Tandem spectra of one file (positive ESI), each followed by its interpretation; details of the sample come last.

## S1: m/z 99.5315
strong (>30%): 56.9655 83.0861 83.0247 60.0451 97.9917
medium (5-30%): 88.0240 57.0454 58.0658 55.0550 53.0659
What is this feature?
No confident formula. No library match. It comes off at 221 s.

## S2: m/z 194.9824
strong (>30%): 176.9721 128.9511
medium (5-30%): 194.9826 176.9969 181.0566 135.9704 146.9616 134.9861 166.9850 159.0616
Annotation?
Losses from the precursor: H2O to 176.9721. Formula candidates: C3H9KO5P+ 0.10. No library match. It comes off at 220 s.

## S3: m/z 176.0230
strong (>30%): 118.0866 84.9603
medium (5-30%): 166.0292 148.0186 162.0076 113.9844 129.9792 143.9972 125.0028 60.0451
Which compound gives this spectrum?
Losses from the precursor: CH4O to 143.9972, C3H9NO2 to 84.9603. Fragments with one fitting formula: 60.0451 C2H6NO+. No confident formula. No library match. It comes off at 221 s.

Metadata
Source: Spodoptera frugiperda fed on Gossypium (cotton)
MS platform: Q Exactive
Preparation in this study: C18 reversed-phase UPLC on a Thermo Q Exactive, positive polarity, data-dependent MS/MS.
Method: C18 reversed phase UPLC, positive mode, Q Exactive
Material: larval faeces
Dataset: Massive Cotton pos gutcontent faeces
